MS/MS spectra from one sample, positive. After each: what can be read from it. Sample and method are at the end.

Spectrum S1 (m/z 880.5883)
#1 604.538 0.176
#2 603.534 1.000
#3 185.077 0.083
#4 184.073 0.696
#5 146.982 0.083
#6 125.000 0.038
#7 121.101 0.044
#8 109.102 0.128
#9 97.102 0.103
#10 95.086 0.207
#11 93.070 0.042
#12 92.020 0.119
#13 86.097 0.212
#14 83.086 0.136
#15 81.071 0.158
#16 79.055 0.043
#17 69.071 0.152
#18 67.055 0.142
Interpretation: The ion is C45H87NO13P+. Likely class: Glycerophospholipids. Estimated probability 0.98. Retention 13.5 min.

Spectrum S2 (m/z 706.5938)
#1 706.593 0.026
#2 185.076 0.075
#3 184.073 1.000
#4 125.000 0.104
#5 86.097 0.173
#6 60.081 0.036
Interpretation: Likely the lipid SM 34:0;O2 (C39H81N2O6P, [M+H]+). The selected precursor is its M+1 isotope peak. Estimated probability 0.71. Retention 14.2 min.

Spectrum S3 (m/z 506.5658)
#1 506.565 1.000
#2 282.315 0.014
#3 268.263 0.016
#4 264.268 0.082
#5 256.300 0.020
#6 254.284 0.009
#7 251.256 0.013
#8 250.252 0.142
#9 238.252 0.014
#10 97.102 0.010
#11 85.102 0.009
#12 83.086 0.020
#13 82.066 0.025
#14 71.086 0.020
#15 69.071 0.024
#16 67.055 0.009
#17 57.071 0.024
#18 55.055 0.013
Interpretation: Tentative composition C35H72N+. Retention 14.5 min.

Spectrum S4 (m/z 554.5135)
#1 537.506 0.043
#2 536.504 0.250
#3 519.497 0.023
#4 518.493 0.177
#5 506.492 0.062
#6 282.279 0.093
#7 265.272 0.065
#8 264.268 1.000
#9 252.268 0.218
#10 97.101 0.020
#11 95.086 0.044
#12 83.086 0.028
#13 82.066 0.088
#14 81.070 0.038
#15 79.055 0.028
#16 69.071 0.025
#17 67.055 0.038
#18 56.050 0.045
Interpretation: Losses from the precursor: H2O to 536.504, 2 H2O to 518.493. Assigned ions: 536.504 C34H66NO3+, 518.493 C34H64NO2+, 82.066 C5H8N+. The ion is C34H68NO4+. Retention 14.5 min.

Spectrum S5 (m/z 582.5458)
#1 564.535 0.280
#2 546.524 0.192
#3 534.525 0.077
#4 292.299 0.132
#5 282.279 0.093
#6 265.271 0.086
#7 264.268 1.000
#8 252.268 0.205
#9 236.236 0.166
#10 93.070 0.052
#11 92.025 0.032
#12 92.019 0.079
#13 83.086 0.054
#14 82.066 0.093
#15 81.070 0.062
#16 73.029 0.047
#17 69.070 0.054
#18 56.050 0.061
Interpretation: Assigned ions: 564.535 C36H70NO3+, 252.268 C17H34N+. The ion is C36H72NO4+. Retention 15.3 min.

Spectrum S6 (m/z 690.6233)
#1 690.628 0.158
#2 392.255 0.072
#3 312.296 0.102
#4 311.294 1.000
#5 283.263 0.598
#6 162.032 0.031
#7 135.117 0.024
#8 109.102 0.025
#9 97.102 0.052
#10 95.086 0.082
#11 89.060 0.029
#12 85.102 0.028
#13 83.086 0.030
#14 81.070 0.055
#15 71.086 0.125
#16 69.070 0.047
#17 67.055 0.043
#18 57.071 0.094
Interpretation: Low-mass fragments fit 97.102 C7H13+, 95.086 C7H11+, 81.070 C6H9+, 71.086 C5H11+. Formula: undetermined. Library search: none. Retention 15.7 min.

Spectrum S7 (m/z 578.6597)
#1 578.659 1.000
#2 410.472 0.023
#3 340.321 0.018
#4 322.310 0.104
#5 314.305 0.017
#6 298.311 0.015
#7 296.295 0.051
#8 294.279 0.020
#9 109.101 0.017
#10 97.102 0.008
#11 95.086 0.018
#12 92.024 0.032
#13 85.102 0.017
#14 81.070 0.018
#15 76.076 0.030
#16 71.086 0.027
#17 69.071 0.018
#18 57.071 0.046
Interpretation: Low-mass fragments fit 109.101 C8H13+, 97.102 C7H13+, 95.086 C7H11+, 85.102 C6H13+, 81.070 C6H9+, 76.076 C3H10NO+, 71.086 C5H11+, 69.071 C5H9+. Formula: undetermined. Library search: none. Retention 15.7 min.

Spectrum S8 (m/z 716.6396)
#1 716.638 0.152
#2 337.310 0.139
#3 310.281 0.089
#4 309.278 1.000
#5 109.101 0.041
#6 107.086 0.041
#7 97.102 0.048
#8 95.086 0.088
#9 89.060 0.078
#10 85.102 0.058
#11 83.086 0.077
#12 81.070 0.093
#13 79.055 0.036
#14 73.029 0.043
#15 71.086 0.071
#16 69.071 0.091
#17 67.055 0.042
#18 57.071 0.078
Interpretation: Main product ions: 95.086 C7H11+, 81.070 C6H9+, 69.071 C5H9+. Tentative composition C42H86NO7+. Retention 15.7 min.

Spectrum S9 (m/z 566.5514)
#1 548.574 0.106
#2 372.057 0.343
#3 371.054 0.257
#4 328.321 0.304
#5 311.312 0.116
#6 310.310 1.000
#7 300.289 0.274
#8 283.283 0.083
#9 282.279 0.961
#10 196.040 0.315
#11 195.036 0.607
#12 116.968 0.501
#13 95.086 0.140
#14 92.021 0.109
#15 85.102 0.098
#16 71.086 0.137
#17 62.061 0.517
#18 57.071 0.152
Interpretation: Main product ions: 282.279 C18H36NO+, 62.061 C2H8NO+. Tentative composition C36H72NO3+. Retention 16.1 min.

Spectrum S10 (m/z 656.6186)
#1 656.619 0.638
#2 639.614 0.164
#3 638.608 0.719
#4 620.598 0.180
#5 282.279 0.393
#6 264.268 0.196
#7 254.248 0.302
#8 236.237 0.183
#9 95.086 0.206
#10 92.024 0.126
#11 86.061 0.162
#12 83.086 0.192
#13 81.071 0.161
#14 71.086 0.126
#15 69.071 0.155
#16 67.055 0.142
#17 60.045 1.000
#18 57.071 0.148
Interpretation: Losses from the precursor: 2 H2O to 620.598. Tentatively the lipid Cer 40:0;O4 (C40H81NO5, [M+H]+). Estimated probability 0.55. Retention 16.2 min.

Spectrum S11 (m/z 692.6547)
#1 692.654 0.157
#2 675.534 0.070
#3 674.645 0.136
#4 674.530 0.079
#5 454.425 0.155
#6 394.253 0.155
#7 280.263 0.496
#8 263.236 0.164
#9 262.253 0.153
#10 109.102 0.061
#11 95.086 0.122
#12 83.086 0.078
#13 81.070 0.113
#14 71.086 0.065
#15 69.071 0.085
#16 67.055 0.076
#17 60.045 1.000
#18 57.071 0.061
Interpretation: Main product ions: 674.645 C44H84NO3+, 454.425 C28H56NO3+, 95.086 C7H11+, 60.045 C2H6NO+. Likely the lipid Cer 44:1;O4 (C44H87NO5, [M+H-H2O]+). Estimated probability 0.83. Retention 16.6 min.

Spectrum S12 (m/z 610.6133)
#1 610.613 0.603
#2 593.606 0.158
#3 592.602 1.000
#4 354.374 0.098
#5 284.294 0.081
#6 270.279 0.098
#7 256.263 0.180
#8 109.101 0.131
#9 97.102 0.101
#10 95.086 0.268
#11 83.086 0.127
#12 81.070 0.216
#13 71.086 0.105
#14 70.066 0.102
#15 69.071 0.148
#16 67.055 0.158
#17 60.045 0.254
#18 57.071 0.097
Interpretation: Main product ions: 95.086 C7H11+, 81.070 C6H9+, 60.045 C2H6NO+. The ion is C39H80NO3+. Estimated probability 0.99. Retention 16.6 min.

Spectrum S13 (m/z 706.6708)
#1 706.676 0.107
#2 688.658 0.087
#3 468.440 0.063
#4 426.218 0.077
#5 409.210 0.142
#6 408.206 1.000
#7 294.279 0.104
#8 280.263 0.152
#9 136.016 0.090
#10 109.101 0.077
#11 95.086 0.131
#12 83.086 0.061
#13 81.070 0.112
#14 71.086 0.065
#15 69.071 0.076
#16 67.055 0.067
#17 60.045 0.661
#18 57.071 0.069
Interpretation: Low-mass fragments fit 109.101 C8H13+, 95.086 C7H11+, 83.086 C6H11+, 81.070 C6H9+, 71.086 C5H11+, 67.055 C5H7+. Formula: undetermined. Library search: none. Retention 16.8 min.

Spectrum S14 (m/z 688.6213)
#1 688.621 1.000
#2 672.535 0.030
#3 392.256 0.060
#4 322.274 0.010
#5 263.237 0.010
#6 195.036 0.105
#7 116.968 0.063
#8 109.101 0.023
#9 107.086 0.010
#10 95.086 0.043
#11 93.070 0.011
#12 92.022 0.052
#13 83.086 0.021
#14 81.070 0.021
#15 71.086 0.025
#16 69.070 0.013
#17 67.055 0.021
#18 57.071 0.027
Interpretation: The ion is C42H83NNaO4+. This ion alone may not settle the call. Retention 16.9 min.

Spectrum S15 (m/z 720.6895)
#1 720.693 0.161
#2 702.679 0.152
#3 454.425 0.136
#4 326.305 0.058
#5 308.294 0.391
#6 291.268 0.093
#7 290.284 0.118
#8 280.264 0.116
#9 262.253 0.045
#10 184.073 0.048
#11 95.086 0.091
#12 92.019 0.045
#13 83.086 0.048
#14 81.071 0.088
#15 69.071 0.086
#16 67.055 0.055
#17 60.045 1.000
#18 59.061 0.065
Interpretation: Low-mass fragments fit 95.086 C7H11+, 81.071 C6H9+, 69.071 C5H9+, 67.055 C5H7+. Formula: undetermined. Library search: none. Retention 17.0 min.

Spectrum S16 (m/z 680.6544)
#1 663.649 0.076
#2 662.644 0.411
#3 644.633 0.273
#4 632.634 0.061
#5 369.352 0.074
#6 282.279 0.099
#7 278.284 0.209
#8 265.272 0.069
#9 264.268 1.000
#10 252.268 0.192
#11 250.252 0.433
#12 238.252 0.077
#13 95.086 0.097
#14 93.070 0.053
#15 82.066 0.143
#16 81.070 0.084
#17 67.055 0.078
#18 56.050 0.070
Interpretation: Main product ions: 95.086 C7H11+, 82.066 C5H8N+, 81.070 C6H9+, 67.055 C5H7+. The ion is C43H86NO4+. Retention 17.1 min.

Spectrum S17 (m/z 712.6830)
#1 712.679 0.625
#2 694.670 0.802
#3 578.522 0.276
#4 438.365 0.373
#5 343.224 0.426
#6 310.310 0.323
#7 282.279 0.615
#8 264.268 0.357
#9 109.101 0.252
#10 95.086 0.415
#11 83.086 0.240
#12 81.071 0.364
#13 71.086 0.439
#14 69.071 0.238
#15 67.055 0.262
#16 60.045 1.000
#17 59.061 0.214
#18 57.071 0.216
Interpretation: C44H90NO5+; most likely C44H89NO5 as [M+H]+. No structure assigned. Likely class: Sphingolipids. Estimated probability 0.93. Retention 17.1 min.

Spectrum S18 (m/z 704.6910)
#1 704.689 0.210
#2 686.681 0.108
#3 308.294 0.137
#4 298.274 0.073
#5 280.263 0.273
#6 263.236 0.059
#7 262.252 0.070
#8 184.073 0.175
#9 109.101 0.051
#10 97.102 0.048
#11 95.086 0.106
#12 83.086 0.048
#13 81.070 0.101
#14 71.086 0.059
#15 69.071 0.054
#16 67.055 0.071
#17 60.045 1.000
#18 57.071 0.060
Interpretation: Losses from the precursor: H2O to 686.681. Low-mass fragments fit 109.101 C8H13+, 95.086 C7H11+, 81.070 C6H9+, 71.086 C5H11+, 69.071 C5H9+, 67.055 C5H7+. Formula: undetermined. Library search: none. Retention 17.2 min.

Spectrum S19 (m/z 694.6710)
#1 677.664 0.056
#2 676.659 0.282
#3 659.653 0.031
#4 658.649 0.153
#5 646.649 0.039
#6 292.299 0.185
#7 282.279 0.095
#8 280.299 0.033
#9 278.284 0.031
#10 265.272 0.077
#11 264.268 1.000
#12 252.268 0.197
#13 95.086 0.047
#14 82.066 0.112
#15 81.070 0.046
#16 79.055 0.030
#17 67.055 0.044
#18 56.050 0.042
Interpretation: The ion is C44H88NO4+. Retention 17.3 min.

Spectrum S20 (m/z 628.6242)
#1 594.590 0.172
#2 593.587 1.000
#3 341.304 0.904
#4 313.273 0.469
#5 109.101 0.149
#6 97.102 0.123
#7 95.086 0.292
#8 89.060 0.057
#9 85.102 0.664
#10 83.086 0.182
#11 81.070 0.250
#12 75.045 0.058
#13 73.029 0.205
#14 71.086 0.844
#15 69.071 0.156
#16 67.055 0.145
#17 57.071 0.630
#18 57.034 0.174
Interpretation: C39H82NO4+; most likely C39H78O4 as [M+NH4]+. No structure assigned. Likely class: Glycerolipids. Estimated probability 0.97. Retention 17.5 min.

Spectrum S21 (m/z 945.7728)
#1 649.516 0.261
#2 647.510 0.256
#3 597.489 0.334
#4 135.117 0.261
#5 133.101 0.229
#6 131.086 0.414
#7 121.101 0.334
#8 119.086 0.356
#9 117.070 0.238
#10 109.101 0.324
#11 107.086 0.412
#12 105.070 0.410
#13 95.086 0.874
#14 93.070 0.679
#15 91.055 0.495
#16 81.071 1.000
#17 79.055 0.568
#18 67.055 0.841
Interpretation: Tentative composition C61H102NO6+. Retention 17.6 min.

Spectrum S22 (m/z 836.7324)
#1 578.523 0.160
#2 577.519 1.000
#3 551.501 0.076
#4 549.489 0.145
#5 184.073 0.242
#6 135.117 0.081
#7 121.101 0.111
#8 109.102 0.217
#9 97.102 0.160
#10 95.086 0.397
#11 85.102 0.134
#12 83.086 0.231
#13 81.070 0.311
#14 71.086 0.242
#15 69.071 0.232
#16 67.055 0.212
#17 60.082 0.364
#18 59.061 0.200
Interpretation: Tentative composition C51H98NO7+. The call may need more than this one scan. Estimated probability 0.75. Retention 17.9 min.

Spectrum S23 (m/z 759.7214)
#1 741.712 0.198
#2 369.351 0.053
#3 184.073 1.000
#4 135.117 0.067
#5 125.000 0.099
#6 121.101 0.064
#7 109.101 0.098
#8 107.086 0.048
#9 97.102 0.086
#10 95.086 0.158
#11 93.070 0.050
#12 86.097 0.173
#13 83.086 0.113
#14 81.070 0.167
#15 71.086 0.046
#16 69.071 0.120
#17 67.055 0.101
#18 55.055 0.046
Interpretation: Losses from the precursor: H2O to 741.712. Low-mass fragments fit 109.101 C8H13+, 97.102 C7H13+, 95.086 C7H11+, 86.097 C5H12N+, 83.086 C6H11+, 81.070 C6H9+, 69.071 C5H9+, 67.055 C5H7+. Formula: undetermined. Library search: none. Retention 18.4 min.

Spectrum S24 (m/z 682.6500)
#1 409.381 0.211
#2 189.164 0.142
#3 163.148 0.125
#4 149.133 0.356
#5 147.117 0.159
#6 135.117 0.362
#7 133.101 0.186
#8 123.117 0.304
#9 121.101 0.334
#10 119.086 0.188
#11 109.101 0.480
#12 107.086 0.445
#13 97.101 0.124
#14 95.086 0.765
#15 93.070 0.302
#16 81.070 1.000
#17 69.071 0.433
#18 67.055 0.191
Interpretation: C46H84NO2+; most likely C46H80O2 as [M+NH4]+. No structure assigned. Estimated probability 0.80. Retention 18.4 min.

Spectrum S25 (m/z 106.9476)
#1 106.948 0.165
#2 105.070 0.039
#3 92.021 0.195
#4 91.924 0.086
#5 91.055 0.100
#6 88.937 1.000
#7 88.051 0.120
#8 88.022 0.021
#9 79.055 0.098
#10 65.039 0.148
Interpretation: Losses from the precursor: H2O to 88.937. Formula: undetermined. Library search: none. Retention 20.0 min.

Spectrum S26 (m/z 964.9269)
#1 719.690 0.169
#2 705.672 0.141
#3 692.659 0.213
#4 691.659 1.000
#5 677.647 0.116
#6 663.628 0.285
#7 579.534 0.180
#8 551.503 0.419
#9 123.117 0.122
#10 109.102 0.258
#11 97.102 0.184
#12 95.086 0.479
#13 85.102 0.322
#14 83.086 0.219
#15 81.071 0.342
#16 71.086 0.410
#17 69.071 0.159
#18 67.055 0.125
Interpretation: The ion is C61H122NO6+. Estimated probability 0.99. Retention 20.3 min.

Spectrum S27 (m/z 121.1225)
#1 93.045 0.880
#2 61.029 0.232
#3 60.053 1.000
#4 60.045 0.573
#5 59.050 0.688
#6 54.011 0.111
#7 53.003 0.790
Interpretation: Formula: undetermined. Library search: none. Retention 21.6 min.

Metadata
Sample origin: Homo sapiens
MS platform: Q-Exactive MS
Study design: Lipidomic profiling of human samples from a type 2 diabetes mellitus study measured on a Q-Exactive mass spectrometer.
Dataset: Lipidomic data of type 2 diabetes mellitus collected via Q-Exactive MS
